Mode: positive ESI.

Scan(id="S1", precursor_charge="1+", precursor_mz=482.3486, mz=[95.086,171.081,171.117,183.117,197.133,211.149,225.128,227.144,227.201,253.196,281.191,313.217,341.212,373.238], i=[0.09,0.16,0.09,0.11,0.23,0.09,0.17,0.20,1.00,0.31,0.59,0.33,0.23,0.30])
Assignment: Ion formula C27H48NO6+; adduct and structure open. A better scan would help confirm this. RT = 643 s

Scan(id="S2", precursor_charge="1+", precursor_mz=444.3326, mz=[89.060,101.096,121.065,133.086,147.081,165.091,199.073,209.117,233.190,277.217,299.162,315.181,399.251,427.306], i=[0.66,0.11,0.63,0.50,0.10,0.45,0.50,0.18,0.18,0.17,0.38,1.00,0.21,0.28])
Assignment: Neutral losses: NH3 to 427.306. Peaks explained: 427.306 C24H43O6+, 315.181 C16H27O6+, 165.091 C10H13O2+, 121.065 C8H9O+. Tentatively CC(C)(C)CC(C)(C)c1ccc(OCCOCCOCCOCCOCCO)cc1 or a related isomer (C24H42O6, [M+NH4]+). Class: Benzene and substituted derivatives. RT = 630 s.
Ranked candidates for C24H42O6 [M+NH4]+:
- CC(C)(C)CC(C)(C)c1ccc(OCCOCCOCCOCCOCCO)cc1 (0.35)
- none of these (0.65)

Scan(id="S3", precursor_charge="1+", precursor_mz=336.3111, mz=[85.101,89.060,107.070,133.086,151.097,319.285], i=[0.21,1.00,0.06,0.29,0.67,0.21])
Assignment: Neutral losses: NH3 to 319.285. Fragments: 319.285 C18H39O4+, 151.097 C6H15O4+. Likely Triethylene Glycol Monododecyl Ether, CCCCCCCCCCCCOCCOCCOCCO or a close isomer (C18H38O4, [M+NH4]+). Class: Organooxygen compounds. RT = 659 s.
Ranked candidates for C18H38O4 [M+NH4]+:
- Triethylene Glycol Monododecyl Ether, CCCCCCCCCCCCOCCOCCOCCO (0.72)
- 2-[2-[2-(10-methylundecoxy)ethoxy]ethoxy]ethanol, CC(C)CCCCCCCCCOCCOCCOCCO (0.06)
- 2-[2-[2-(3-methylundecoxy)ethoxy]ethoxy]ethanol, CCCCCCCCC(C)CCOCCOCCOCCO (0.05)
- 2-[2-[2-(9-methylundecoxy)ethoxy]ethoxy]ethanol, CCC(C)CCCCCCCCOCCOCCOCCO (0.04)
- 2-[2-[2-(5-methylundecoxy)ethoxy]ethoxy]ethanol, CCCCCCC(C)CCCCOCCOCCOCCO (0.03)
- none of these (0.10)

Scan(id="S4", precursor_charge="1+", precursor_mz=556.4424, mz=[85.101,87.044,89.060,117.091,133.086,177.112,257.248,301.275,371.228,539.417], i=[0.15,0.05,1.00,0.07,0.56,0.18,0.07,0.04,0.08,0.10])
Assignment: Peaks explained: 539.417 C28H59O9+, 371.228 C16H35O9+, 177.112 C8H17O4+, 133.086 C6H13O3+, 89.060 C4H9O2+, 85.101 C6H13+. Tentatively Octaethylene glycol monododecyl ether, CCCCCCCCCCCCOCCOCCOCCOCCOCCOCCOCCOCCO or a related isomer (C28H58O9, [M+NH4]+). RT = 657 s.
Ranked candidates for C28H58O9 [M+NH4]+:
- Octaethylene glycol monododecyl ether, CCCCCCCCCCCCOCCOCCOCCOCCOCCOCCOCCOCCO (0.58)
- none of these (0.42)

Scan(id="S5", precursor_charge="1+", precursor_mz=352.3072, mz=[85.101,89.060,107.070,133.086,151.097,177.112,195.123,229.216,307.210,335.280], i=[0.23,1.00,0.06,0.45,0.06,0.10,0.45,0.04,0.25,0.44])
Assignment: Neutral losses: NH3 to 335.280. Small ions: 151.097 C6H15O4+, 133.086 C6H13O3+, 107.070 C4H11O3+, 89.060 C4H9O2+, 85.101 C6H13+. No confident formula. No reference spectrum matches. RT = 628 s

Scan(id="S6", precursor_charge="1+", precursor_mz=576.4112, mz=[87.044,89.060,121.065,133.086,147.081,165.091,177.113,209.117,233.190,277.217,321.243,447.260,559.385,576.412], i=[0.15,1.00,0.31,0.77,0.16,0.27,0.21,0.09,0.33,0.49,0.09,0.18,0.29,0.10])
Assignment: Neutral losses: NH3 to 559.385. Main product ions: 133.086 C6H13O3+, 89.060 C4H9O2+. [M+NH4]+ of C30H54O9; best candidate, uncertain: Anapoe-X-114, CC(C)(C)CC(C)(C)c1ccc(OCCOCCOCCOCCOCCOCCOCCOCCO)cc1. RT = 628 s.
Ranked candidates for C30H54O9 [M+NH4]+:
- Anapoe-X-114, CC(C)(C)CC(C)(C)c1ccc(OCCOCCOCCOCCOCCOCCOCCOCCO)cc1 (0.53)
- CCCCCCCCc1ccc(OCCOCCOCCOCCOCCOCCOCCOCCO)cc1 (0.11)
- none of these (0.36)

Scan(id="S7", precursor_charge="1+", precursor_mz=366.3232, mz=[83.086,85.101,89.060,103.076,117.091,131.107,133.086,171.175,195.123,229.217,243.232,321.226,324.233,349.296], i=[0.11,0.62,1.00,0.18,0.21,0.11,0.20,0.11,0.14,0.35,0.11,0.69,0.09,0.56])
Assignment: Neutral losses: NH3 to 349.296. Small ions: 133.086 C6H13O3+, 131.107 C7H15O2+, 117.091 C6H13O2+, 103.076 C5H11O2+, 89.060 C4H9O2+, 85.101 C6H13+, 83.086 C6H11+. No confident formula. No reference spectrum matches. RT = 641 s

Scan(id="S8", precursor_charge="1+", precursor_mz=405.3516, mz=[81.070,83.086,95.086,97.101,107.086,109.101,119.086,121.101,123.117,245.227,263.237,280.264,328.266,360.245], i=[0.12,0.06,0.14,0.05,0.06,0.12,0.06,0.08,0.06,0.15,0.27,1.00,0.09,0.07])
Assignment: Small ions: 123.117 C9H15+, 121.101 C9H13+, 119.086 C9H11+, 109.101 C8H13+, 107.086 C8H11+, 95.086 C7H11+, 83.086 C6H11+, 81.070 C6H9+. No confident formula. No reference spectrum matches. RT = 667 s

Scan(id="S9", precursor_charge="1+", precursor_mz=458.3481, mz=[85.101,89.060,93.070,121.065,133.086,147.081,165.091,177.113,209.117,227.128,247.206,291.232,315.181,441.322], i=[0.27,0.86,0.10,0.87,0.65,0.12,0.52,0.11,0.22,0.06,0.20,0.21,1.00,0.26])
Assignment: Neutral losses: NH3 to 441.322. Assigned ions: 441.322 C25H45O6+, 315.181 C16H27O6+, 209.117 C12H17O3+, 165.091 C10H13O2+, 121.065 C8H9O+, 85.101 C6H13+. Tentatively CCCCCCCCCc1ccc(OCCOCCOCCOCCOCCO)cc1 or a related isomer (C25H44O6, [M+NH4]+). Class: Benzene and substituted derivatives. RT = 647 s.
Ranked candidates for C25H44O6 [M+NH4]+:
- CCCCCCC(C)(C)c1ccc(OCCOCCOCCOCCOCCO)cc1 (0.28)
- CCCCCCCCCc1ccc(OCCOCCOCCOCCOCCO)cc1 (0.14)
- none of these (0.58)

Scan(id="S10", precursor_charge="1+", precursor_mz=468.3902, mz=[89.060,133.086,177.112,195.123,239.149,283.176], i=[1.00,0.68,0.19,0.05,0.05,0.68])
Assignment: Assigned ions: 283.176 C12H27O7+, 195.123 C8H19O5+. C24H54NO7+; most likely C24H50O7 as [M+NH4]+. No structure assigned. Class: Organooxygen compounds. RT = 655 s.
Ranked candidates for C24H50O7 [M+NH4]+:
- Hexaethylene glycol monododecyl ether, CCCCCCCCCCCCOCCOCCOCCOCCOCCOCCO (0.38)
- CCCCCCCCCCC(C)OCCOCCOCCOCCOCCOCCO (in silico) (0.05)
- none of these (0.57)

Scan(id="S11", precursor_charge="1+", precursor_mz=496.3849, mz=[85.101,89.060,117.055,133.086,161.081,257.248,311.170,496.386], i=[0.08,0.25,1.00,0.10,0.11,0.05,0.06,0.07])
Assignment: Assigned ions: 161.081 C7H13O4+, 133.086 C6H13O3+, 117.055 C5H9O3+, 89.060 C4H9O2+. Likely CCCCCCCCCCCCOCCOCCOCCOCCOCCOCC(=O)OC or a close isomer (C25H50O8, [M+NH4]+). Class: Carboxylic acids and derivatives. RT = 672 s.
Ranked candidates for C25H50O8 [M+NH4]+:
- CCCCCCCCCCCCOCCOCCOCCOCCOCCOCC(=O)OC (0.74)
- none of these (0.26)

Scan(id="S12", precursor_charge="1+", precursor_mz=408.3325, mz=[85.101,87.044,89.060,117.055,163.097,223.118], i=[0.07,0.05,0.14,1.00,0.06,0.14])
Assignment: Assigned ions: 223.118 C9H19O6+, 117.055 C5H9O3+. Likely methyl 2-[2-[2-(2-dodecoxyethoxy)ethoxy]ethoxy]acetate, CCCCCCCCCCCCOCCOCCOCCOCC(=O)OC or a close isomer (C21H42O6, [M+NH4]+). RT = 674 s.
Ranked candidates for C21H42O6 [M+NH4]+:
- methyl 2-[2-[2-(2-dodecoxyethoxy)ethoxy]ethoxy]acetate, CCCCCCCCCCCCOCCOCCOCCOCC(=O)OC (0.73)
- none of these (0.27)

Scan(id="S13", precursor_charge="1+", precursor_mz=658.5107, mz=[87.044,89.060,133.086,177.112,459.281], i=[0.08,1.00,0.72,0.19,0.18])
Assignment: Assigned ions: 459.281 C20H43O11+, 177.112 C8H17O4+, 133.086 C6H13O3+, 89.060 C4H9O2+, 87.044 C4H7O2+. C33H72NO11+; most likely C33H68O11 as [M+NH4]+. No structure assigned. RT = 666 s.
Ranked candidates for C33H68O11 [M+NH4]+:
- C13-Alcohol-10-ethoxylate, CCCCCCCCCCCCCOCCOCCOCCOCCOCCOCCOCCOCCOCCOCCO (0.23)
- CCCCCCCCCCCC(C)OCCOCCOCCOCCOCCOCCOCCOCCOCCOCCO (0.20)
- CC(C)CCCCCCCCCCOCCOCCOCCOCCOCCOCCOCCOCCOCCOCCO (0.05)
- none of these (0.52)

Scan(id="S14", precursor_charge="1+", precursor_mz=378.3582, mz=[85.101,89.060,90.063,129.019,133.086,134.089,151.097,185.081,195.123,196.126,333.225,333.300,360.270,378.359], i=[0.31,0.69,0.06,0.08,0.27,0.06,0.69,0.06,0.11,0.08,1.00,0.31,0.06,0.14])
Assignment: Neutral losses: C2H7N to 333.300. Main product ions: 333.300 C19H41O4+, 151.097 C6H15O4+, 85.101 C6H13+. Ion formula probably C21H48NO4+. RT = 658 s

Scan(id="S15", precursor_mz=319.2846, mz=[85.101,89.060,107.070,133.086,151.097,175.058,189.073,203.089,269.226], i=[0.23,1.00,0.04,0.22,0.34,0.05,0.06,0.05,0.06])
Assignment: Main product ions: 151.097 C6H15O4+, 107.070 C4H11O3+, 85.101 C6H13+. Likely Triethylene Glycol Monododecyl Ether, CCCCCCCCCCCCOCCOCCOCCO or a close isomer (C18H38O4, [M+H]+). Class: Organooxygen compounds. RT = 661 s.
Ranked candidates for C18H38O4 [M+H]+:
- Triethylene Glycol Monododecyl Ether, CCCCCCCCCCCCOCCOCCOCCO (0.77)
- none of these (0.23)

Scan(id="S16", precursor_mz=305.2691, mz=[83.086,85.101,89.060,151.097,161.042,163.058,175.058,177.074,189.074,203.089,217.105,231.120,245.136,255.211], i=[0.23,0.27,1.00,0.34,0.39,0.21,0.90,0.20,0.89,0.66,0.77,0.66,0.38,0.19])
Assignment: Fragments: 151.097 C6H15O4+, 85.101 C6H13+, 83.086 C6H11+. C17H37O4+; most likely C17H36O4 as [M+H]+. No structure assigned. RT = 647 s

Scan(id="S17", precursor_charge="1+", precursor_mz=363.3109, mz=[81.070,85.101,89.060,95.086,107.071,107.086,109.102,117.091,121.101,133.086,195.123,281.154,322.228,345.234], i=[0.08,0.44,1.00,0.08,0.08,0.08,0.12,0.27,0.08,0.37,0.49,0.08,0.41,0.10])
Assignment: Assigned ions: 195.123 C8H19O5+, 121.101 C9H13+, 117.091 C6H13O2+, 109.102 C8H13+, 107.071 C4H11O3+, 85.101 C6H13+. Tentatively 3,6,9,12-Tetraoxatetracosan-1-ol, CCCCCCCCCCCCOCCOCCOCCOCCO or a related isomer (C20H42O5, [M+H]+). Class: Organooxygen compounds. RT = 656 s.
Ranked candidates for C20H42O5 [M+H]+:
- 3,6,9,12-Tetraoxatetracosan-1-ol, CCCCCCCCCCCCOCCOCCOCCOCCO (0.29)
- 2-[2-[2-[2-(3-methylundecoxy)ethoxy]ethoxy]ethoxy]ethanol, CCCCCCCCC(C)CCOCCOCCOCCOCCO (0.03)
- none of these (0.68)

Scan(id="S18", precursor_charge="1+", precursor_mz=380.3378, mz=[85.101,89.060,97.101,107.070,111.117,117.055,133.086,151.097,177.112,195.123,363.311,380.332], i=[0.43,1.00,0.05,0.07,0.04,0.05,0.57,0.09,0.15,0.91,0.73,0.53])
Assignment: Neutral losses: NH3 to 363.311. Small ions: 151.097 C6H15O4+, 133.086 C6H13O3+, 107.070 C4H11O3+, 89.060 C4H9O2+, 85.101 C6H13+. No confident formula. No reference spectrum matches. RT = 644 s

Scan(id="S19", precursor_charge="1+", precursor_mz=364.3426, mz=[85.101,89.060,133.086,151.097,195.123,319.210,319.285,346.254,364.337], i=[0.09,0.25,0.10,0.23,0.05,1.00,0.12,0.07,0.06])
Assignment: Neutral losses: C2H7N to 319.285. Fragments: 319.285 C18H39O4+, 151.097 C6H15O4+, 85.101 C6H13+. Ion formula probably C20H46NO4+. RT = 645 s

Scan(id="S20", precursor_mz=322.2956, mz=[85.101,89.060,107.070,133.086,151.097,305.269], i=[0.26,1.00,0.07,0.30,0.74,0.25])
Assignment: Neutral losses: NH3 to 305.269. Main product ions: 151.097 C6H15O4+, 85.101 C6H13+. Tentatively 2-[2-(2-undecoxyethoxy)ethoxy]ethanol, CCCCCCCCCCCOCCOCCOCCO or a related isomer (C17H36O4, [M+NH4]+). RT = 645 s.
Ranked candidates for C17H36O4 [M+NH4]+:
- 2-[2-(2-undecoxyethoxy)ethoxy]ethanol, CCCCCCCCCCCOCCOCCOCCO (0.69)
- 2-[2-[2-(9-methyldecoxy)ethoxy]ethoxy]ethanol, CC(C)CCCCCCCCOCCOCCOCCO (0.07)
- none of these (0.24)

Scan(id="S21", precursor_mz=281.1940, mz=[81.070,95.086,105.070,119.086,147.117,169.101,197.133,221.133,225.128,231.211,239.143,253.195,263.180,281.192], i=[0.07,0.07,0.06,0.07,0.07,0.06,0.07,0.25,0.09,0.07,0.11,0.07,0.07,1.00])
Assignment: Small ions: 147.117 C11H15+, 119.086 C9H11+, 105.070 C8H9+, 95.086 C7H11+, 81.070 C6H9+. No confident formula. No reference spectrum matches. RT = 634 s

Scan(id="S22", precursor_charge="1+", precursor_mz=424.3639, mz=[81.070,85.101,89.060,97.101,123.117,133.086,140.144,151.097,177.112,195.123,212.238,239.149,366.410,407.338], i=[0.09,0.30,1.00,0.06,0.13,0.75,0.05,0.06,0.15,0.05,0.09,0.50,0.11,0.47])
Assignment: Neutral losses: NH3 to 407.338. Peaks explained: 407.338 C22H47O6+, 239.149 C10H23O6+. Likely Laureth-5, CCCCCCCCCCCCOCCOCCOCCOCCOCCO or a close isomer (C22H46O6, [M+NH4]+). Class: Organooxygen compounds. RT = 644 s.
Ranked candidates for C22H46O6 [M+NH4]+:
- Laureth-5, CCCCCCCCCCCCOCCOCCOCCOCCOCCO (0.80)
- none of these (0.20)

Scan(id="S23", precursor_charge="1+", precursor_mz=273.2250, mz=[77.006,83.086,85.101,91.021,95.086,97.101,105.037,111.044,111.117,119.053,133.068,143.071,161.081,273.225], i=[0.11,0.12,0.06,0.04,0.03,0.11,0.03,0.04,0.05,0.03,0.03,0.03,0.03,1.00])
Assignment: Assigned ions: 97.101 C7H13+, 83.086 C6H11+. C16H33OS+; most likely C16H32OS as [M+H]+. No structure assigned. RT = 647 s

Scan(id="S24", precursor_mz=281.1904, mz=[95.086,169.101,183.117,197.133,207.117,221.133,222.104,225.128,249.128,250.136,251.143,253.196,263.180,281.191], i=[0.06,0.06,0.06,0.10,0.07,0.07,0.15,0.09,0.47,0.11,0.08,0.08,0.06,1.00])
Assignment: Neutral losses: H2O to 263.180, CO to 253.196, C4H8 to 225.128. Peaks explained: 253.196 C19H25+, 251.143 C18H19O+, 225.128 C16H17O+, 197.133 C15H17+. Ion formula C20H25O+; adduct and structure open. RT = 646 s

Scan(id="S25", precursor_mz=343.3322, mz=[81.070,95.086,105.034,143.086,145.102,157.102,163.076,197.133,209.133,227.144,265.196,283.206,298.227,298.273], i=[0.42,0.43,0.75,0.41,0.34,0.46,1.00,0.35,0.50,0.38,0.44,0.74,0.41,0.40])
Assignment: Ion formula probably C20H43N2O2+. This spectrum alone may not be enough to confirm it. RT = 637 s

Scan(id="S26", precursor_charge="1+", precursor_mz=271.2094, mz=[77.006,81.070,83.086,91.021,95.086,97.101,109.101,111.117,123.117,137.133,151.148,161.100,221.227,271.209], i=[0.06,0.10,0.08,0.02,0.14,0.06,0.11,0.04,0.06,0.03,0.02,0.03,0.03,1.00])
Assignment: Assigned ions: 109.101 C8H13+, 95.086 C7H11+. C16H31OS+; most likely C16H30OS as [M+H]+. No structure assigned. RT = 641 s

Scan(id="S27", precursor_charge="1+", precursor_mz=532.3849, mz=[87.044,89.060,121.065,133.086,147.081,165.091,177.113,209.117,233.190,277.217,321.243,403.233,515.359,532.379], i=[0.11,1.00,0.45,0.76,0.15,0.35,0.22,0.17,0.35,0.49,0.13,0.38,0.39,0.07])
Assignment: Neutral losses: NH3 to 515.359. Fragment formulas: 515.359 C28H51O8+, 403.233 C20H35O8+, 277.217 C18H29O2+, 121.065 C8H9O+. [M+NH4]+ of C28H50O8, probably CC(C)(C)CC(C)(C)c1ccc(OCCOCCOCCOCCOCCOCCOCCO)cc1. Class: Benzene and substituted derivatives. RT = 630 s.
Ranked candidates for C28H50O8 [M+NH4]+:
- CC(C)(C)CC(C)(C)c1ccc(OCCOCCOCCOCCOCCOCCOCCO)cc1 (0.78)
- none of these (0.22)

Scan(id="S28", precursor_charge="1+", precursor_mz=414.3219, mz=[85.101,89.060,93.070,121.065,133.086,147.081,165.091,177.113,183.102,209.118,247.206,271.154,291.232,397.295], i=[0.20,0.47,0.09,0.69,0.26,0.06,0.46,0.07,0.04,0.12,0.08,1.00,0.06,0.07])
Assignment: Fragments: 271.154 C14H23O5+, 209.118 C12H17O3+, 165.091 C10H13O2+, 121.065 C8H9O+, 93.070 C7H9+, 85.101 C6H13+. C23H44NO5+; most likely C23H40O5 as [M+NH4]+. No structure assigned. RT = 647 s.
Ranked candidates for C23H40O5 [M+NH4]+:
- CCCCCCC(C)(C)c1ccc(OCCOCCOCCOCCO)cc1 (0.30)
- none of these (0.70)

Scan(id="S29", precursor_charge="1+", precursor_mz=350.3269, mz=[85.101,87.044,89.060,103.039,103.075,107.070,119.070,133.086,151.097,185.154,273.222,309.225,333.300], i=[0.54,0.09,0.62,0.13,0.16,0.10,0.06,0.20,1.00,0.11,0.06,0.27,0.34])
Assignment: Neutral losses: NH3 to 333.300. Fragments: 333.300 C19H41O4+, 151.097 C6H15O4+, 103.075 C5H11O2+, 85.101 C6H13+. Tentatively 2-[2-(2-tridecoxyethoxy)ethoxy]ethanol, CCCCCCCCCCCCCOCCOCCOCCO or a related isomer (C19H40O4, [M+NH4]+). Class: Organooxygen compounds. RT = 654 s.
Ranked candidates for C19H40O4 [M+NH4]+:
- 2-[2-(2-tridecoxyethoxy)ethoxy]ethanol, CCCCCCCCCCCCCOCCOCCOCCO (0.55)
- none of these (0.45)

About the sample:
Source given for the study: environmental samples
MS platform: Q Exactive
Study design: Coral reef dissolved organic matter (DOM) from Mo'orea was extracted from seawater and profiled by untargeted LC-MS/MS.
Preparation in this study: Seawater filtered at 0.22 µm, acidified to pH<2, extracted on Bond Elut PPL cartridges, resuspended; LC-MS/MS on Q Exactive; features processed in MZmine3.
Material: seawater DOM (PPL extract)
Setting: coral reef, Mo'orea
Method: Q Exactive LC-MS/MS, PPL extract
Title: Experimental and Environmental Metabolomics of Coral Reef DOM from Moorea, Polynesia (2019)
